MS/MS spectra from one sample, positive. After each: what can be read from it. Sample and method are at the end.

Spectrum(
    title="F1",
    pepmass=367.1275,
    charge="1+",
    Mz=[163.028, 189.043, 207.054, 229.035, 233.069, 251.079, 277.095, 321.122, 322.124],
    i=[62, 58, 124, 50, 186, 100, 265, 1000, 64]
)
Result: Losses from the precursor: CH2O2 to 321.122. Candidate ion formulas, none certain: C12H23N4O7S+ (score 0.23, explains 83%). Retention time: 93 s.

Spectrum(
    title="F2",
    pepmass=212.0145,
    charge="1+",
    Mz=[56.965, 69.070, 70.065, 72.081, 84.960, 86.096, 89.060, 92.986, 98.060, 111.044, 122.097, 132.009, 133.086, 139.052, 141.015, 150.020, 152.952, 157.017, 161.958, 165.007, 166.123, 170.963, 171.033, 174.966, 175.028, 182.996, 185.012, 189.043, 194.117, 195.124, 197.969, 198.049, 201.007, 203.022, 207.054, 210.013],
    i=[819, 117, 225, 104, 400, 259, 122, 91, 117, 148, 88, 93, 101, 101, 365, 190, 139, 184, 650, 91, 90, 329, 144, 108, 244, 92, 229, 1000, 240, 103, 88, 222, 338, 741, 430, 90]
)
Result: No confident match or formula. Retention time: 85 s.

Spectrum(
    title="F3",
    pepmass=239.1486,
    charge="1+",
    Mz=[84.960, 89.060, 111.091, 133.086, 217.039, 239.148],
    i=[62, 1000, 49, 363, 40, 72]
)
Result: [M+H]+ of C10H22O6, probably pentaethylene glycol, OCCOCCOCCOCCOCCO. Class: Organooxygen compounds. Retention time: 91 s.
Peaks:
89.060 = C4H9O2+
239.148 = precursor
Ranked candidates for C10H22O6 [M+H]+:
pentaethylene glycol, OCCOCCOCCOCCOCCO 85%
other 15%

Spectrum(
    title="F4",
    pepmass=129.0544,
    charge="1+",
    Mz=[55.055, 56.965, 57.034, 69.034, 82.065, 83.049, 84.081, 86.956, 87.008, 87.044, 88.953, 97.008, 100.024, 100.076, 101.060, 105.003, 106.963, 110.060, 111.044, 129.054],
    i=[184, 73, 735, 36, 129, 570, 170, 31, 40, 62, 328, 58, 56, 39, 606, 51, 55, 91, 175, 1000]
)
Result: Losses from the precursor: H2O to 111.044, CO to 101.060, CH2O2 to 83.049, C2H2O3 to 55.055. Small ions: 111.044 C6H7O2+, 101.060 C5H9O2+, 87.044 C4H7O2+, 87.008 C3H3O3+, 83.049 C5H7O+, 57.034 C3H5O+, 55.055 C4H7+. Retention time: 83 s.

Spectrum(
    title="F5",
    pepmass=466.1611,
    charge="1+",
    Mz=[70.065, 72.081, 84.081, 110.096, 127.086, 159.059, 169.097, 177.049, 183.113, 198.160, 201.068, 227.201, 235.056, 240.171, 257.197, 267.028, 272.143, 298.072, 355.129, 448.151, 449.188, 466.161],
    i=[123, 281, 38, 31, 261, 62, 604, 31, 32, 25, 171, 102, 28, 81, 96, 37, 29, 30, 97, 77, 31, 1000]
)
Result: Losses from the precursor: H2O to 448.151. Small ions: 127.086 C6H11N2O+, 110.096 C7H12N+, 84.081 C5H10N+, 72.081 C4H10N+, 70.065 C4H8N+. Candidate ion formulas, none certain: C19H29N3NaO7S+ (score 0.16, explains 97%). Retention time: 93 s.

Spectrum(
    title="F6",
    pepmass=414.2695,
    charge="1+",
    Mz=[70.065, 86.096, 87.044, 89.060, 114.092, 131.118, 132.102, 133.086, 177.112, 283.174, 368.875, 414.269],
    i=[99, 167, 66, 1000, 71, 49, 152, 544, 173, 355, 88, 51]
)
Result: Best ion formula, uncertain: C19H36N5O5+. This ion alone may not settle the call. Retention time: 83 s.
Peaks:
70.065 = C4H8N+
86.096 = C5H12N+
87.044 = C4H7O2+
114.092 = C6H12NO+
131.118 = C6H15N2O+
132.102 = C6H14NO2+
414.269 = precursor

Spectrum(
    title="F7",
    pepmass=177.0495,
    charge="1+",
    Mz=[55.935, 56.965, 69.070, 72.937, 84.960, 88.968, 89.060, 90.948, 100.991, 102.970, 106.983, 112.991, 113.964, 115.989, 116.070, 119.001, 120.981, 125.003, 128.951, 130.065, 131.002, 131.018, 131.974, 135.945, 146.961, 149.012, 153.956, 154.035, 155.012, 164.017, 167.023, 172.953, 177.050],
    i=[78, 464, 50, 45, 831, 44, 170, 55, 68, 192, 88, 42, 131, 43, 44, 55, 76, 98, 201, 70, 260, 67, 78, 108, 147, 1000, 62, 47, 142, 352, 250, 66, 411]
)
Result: Small ions: 130.065 C9H8N+. Retention time: 92 s.

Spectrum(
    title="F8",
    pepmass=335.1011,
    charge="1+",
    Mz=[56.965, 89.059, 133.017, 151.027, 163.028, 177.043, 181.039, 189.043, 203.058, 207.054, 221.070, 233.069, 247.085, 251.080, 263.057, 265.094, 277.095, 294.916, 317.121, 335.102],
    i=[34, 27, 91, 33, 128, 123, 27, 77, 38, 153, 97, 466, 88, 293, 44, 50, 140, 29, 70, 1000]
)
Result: Likely metal adduct ion. Retention time: 79 s.

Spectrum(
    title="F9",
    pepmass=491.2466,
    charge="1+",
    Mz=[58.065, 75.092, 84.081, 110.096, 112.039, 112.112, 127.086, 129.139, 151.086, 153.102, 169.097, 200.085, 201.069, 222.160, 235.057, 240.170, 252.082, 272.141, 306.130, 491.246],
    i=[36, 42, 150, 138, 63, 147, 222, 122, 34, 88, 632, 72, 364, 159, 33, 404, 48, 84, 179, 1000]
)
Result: Best ion formula, uncertain: C22H36N4NaO7+. This ion alone may not settle the call. Retention time: 95 s.
Peaks:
58.065 = C3H8N+
75.092 = C3H11N2+
84.081 = C5H10N+
110.096 = C7H12N+
112.039 = C5H6NO2+
112.112 = C7H14N+
127.086 = C6H11N2O+
129.139 = C7H17N2+
151.086 = C8H11N2O+
153.102 = C8H13N2O+
169.097 = C8H13N2O2+
201.069 = C16H9+
222.160 = C12H20N3O+
240.170 = C12H22N3O2+
252.082 = C7H14N3O7+
272.141 = C17H20O3+•
491.246 = precursor

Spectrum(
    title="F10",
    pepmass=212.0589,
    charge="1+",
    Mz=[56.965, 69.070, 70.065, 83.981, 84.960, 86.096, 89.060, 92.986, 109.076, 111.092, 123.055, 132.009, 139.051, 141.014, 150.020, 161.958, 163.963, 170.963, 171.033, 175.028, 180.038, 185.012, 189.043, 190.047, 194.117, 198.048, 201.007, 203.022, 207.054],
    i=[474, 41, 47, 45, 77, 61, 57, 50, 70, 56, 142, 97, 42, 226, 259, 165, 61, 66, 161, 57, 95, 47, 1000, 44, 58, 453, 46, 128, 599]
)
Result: Small ions: 123.055 C6H7N2O+, 111.092 C6H11N2+, 109.076 C6H9N2+, 89.060 C4H9O2+, 86.096 C5H12N+. Retention time: 94 s.

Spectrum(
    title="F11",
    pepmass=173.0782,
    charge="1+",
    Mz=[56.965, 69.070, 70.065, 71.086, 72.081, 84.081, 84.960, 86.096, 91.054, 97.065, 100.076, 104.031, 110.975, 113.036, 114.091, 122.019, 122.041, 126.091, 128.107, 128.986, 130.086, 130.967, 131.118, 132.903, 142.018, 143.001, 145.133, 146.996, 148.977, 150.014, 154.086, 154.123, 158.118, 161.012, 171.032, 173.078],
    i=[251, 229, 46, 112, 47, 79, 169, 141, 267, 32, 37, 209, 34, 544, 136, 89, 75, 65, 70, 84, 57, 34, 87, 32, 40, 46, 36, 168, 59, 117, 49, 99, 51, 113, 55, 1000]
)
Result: Small ions: 100.076 C5H10NO+, 71.086 C5H11+, 70.065 C4H8N+. Retention time: 93 s.

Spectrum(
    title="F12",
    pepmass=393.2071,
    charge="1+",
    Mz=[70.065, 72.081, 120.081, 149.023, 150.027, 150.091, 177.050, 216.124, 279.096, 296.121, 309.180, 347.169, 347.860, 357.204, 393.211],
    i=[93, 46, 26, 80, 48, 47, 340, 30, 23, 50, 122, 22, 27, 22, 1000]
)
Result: Small ions: 120.081 C8H10N+, 72.081 C4H10N+, 70.065 C4H8N+. Retention time: 93 s.

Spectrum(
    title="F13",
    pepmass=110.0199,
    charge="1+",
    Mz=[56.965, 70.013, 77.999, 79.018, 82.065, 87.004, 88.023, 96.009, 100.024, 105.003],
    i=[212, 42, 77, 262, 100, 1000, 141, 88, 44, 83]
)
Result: Unassigned. Retention time: 81 s.

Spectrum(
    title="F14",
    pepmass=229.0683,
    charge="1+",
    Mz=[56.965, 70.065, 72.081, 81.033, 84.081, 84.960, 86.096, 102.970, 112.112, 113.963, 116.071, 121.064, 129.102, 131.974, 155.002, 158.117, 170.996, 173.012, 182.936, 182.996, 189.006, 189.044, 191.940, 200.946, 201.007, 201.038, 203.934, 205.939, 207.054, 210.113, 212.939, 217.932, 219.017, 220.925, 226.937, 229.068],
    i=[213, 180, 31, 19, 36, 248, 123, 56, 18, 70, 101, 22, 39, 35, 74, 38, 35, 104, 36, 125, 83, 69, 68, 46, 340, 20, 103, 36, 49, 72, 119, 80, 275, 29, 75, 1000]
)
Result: Small ions: 70.065 C4H8N+. Retention time: 87 s.

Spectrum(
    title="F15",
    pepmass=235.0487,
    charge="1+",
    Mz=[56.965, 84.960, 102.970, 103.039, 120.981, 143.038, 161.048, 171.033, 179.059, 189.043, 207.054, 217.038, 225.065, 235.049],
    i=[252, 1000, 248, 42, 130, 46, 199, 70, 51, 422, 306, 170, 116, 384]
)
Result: Reads as calcium adduct ion (CaC7H15O6+). Retention time: 92 s.

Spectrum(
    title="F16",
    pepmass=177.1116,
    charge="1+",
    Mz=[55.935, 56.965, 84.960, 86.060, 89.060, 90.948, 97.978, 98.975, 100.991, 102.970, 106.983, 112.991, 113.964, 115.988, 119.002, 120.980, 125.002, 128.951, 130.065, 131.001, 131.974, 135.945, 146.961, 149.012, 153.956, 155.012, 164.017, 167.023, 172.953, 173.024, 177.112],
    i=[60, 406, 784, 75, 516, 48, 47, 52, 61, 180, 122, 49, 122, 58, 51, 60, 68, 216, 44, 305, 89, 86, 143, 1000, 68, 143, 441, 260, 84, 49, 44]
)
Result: Ion formula C8H17O4+; adduct and structure open. A better scan would help confirm this. Some main peaks are unassigned, so the spectrum may be mixed. Retention time: 88 s.

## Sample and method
Source: Homo sapiens
Mass spectrometer: Q Exactive
Study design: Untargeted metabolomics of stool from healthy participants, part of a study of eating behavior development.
This injection: material: stool; method: C18 RP-UHPLC, Q Exactive, positive mode; clinical group: healthy; extract: ethanol-water (9:1)
Title: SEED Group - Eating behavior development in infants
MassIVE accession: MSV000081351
